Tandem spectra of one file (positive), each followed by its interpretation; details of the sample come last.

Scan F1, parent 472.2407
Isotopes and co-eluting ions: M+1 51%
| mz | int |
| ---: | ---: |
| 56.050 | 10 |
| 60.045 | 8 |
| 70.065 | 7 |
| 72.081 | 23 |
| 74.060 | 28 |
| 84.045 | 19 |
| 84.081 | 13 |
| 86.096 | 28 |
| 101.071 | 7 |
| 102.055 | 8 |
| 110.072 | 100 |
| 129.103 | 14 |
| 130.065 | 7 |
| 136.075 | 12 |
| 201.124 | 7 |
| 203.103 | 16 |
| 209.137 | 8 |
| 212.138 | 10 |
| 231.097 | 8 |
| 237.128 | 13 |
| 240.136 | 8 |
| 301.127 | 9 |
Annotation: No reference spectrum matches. Formula: undetermined. Low-mass fragments fit 130.065 C9H8N+, 129.103 C6H13N2O+, 110.072 C5H8N3+, 102.055 C4H8NO2+, 101.071 C4H9N2O+, 86.096 C5H12N+, 84.081 C5H10N+, 84.045 C4H6NO+, 74.060 C3H8NO+, 72.081 C4H10N+, 70.065 C4H8N+, 60.045 C2H6NO+, 56.050 C3H6N+. Possible markers: 110.072 (histidine immonium), 86.096 (leucine or isoleucine immonium), 84.045 (glutamate or glutamine fragment). Elutes at 392 s. Collision energy 32.

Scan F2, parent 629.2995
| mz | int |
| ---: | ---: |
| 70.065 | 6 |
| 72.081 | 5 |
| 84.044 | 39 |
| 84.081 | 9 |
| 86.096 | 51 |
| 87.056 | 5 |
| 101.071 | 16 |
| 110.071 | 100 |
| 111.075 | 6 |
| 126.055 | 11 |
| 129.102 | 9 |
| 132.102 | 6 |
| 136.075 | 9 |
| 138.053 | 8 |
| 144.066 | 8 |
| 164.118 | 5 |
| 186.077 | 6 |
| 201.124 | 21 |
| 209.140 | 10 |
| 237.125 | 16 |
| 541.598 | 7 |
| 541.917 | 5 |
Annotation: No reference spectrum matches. Formula: undetermined. Low-mass fragments fit 144.066 C6H10NO3+, 132.102 C6H14NO2+, 129.102 C6H13N2O+, 126.055 C6H8NO2+, 110.071 C5H8N3+, 101.071 C4H9N2O+, 86.096 C5H12N+, 84.081 C5H10N+, 84.044 C4H6NO+, 72.081 C4H10N+, 70.065 C4H8N+. Possible markers: 110.071 (histidine immonium), 86.096 (leucine or isoleucine immonium), 84.044 (glutamate or glutamine fragment). Elutes at 393 s. Collision energy 32.

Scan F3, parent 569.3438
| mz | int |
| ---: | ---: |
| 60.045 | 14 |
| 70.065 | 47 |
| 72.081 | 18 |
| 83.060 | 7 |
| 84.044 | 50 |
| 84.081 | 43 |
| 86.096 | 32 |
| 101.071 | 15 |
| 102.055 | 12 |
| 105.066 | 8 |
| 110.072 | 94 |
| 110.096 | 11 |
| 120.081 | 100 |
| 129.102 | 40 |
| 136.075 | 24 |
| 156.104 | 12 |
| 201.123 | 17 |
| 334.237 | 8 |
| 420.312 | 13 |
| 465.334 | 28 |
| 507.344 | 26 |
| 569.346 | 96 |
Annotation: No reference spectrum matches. Formula: undetermined. Low-mass fragments fit 136.075 C8H10NO+, 129.102 C6H13N2O+, 120.081 C8H10N+, 110.096 C7H12N+, 110.072 C5H8N3+, 105.066 C3H9N2O2+, 102.055 C4H8NO2+, 101.071 C4H9N2O+, 86.096 C5H12N+, 84.081 C5H10N+, 84.044 C4H6NO+, 83.060 C4H7N2+, 72.081 C4H10N+, 70.065 C4H8N+, 60.045 C2H6NO+. Possible markers: 136.075 (tyrosine immonium), 120.081 (phenylalanine immonium), 110.072 (histidine immonium). The spectrum may be mixed. Elutes at 393 s. Collision energy 32.

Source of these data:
Organism: Homo sapiens
Mass spectrometer: Thermo Q Exactive HF-X Orbitrap
Material: seminal plasma
Clinical group: low semen quality
Birth outcome: Not-live birth
This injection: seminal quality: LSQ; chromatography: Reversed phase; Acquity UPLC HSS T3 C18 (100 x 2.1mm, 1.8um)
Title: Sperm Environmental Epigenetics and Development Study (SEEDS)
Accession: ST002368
